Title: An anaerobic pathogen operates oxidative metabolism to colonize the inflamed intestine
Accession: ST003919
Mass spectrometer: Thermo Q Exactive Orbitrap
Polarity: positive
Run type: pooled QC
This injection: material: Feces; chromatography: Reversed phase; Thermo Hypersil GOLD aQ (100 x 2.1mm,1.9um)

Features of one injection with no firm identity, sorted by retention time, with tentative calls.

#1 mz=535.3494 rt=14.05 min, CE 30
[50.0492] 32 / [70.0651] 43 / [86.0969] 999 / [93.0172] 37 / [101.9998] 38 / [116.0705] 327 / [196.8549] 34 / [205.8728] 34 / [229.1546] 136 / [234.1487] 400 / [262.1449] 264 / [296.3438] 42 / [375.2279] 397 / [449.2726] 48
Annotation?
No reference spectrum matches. Formula: undetermined. Small ions: 116.0705 C5H10NO2+, 86.0969 C5H12N+.

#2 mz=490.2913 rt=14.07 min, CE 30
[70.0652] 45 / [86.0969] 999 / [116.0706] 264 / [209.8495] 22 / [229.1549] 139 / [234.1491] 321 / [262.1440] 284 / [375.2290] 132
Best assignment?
C26H40N3O6+; most likely C26H39N3O6 as [M+H]+. No structure assigned. Likely class: Carboxylic acids and derivatives. (p = 0.86).
Peaks:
- 375.2290: C21H31N2O4+
- 262.1440: C15H20NO3+
- 234.1491: C14H20NO2+
- 229.1549: C11H21N2O3+
- 116.0706: C5H10NO2+
- 86.0969: C5H12N+
- 70.0652: C4H8N+

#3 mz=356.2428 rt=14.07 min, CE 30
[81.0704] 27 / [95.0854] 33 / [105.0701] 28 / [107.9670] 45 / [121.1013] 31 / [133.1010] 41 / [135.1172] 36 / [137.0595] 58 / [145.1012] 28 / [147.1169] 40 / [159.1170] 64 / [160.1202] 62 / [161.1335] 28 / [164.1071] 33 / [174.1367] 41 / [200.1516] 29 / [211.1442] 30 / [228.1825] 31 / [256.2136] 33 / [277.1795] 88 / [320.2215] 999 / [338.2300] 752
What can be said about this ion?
Tentative composition C19H34NO5+. (p = 0.63).
Peaks:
- 320.2215: C19H30NO3+
- 277.1795: C17H25O3+
- 159.1170: C12H15+
- 137.0595: C8H9O2+
- 133.1010: C10H13+

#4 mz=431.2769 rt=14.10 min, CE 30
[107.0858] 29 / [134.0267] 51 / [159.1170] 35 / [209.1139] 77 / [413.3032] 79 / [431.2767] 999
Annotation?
Ion formula C24H40NaO5+; adduct and structure open. This ion alone may not settle the call.

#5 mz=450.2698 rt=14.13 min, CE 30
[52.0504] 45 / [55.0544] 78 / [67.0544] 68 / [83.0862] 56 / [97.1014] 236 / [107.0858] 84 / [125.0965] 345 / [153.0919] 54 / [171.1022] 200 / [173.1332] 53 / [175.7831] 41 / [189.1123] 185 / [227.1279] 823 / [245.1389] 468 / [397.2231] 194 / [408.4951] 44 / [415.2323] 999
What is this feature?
Tentative composition C21H40NO9+.
Peaks:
- 415.2323: C21H35O8+
- 397.2231: C21H33O7+
- 245.1389: C12H21O5+
- 227.1279: C12H19O4+
- 189.1123: C9H17O4+
- 173.1332: C13H17+
- 171.1022: C9H15O3+
- 153.0919: C9H13O2+
- 125.0965: C8H13O+
- 107.0858: C8H11+
- 97.1014: C7H13+
- 83.0862: C6H11+
- 67.0544: C5H7+
- 55.0544: C4H7+

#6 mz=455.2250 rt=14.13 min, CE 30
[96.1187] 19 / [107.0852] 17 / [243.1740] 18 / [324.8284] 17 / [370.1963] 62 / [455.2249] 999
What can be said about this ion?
Tentative composition C21H36NaO9+.
Peaks:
- 455.2249: C21H36NaO9+ (precursor)
- 243.1740: C17H23O+
- 107.0852: C8H11+

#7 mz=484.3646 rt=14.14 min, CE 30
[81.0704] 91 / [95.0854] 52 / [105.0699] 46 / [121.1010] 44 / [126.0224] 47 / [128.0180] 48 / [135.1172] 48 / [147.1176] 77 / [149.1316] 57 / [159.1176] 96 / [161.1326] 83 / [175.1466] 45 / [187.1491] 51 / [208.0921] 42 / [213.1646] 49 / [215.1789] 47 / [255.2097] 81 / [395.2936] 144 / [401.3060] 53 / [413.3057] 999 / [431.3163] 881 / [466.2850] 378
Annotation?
Likely CC(CCCC(CO)C(=O)O)C1CCC2C3C(O)CC4CC(O)CCC4(C)C3CC(O)C12C or a close isomer (C27H46O6, [M+NH4]+). Likely class: Steroids and steroid derivatives. This scan alone may not settle the call. (p = 0.82).
Candidates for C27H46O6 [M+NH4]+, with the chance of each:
- CC(CCC(O)C(C)C(=O)O)C1CCC2C3C(O)CC4CC(O)CCC4(C)C3CC(O)C12C (0.19)
- CC(CCCC(CO)C(=O)O)C1CCC2C3C(O)CC4CC(O)CCC4(C)C3CC(O)C12C (0.11)
- CC(CC(O)CC(C)C1CCC2C3C(O)CC4CC(O)CCC4(C)C3CC(O)C12C)C(=O)O (0.03)
- none of these (0.67)
Peaks:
- 431.3163: C27H43O4+
- 413.3057: C27H41O3+
- 401.3060: C26H41O3+
- 395.2936: C27H39O2+
- 215.1789: C16H23+
- 213.1646: C16H21+
- 187.1491: C14H19+
- 161.1326: C12H17+
- 159.1176: C12H15+
- 149.1316: C11H17+
- 147.1176: C11H15+
- 135.1172: C10H15+
- 121.1010: C9H13+
- 105.0699: C8H9+
- 95.0854: C7H11+
- 81.0704: C6H9+

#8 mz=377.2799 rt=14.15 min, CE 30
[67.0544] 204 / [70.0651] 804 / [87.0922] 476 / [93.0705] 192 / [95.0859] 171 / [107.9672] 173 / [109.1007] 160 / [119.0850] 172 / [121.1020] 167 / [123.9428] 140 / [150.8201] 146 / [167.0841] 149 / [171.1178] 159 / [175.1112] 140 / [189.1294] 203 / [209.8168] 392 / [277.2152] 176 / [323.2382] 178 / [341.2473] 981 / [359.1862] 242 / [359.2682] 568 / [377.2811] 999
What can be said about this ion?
Tentative composition C22H37N2O3+.
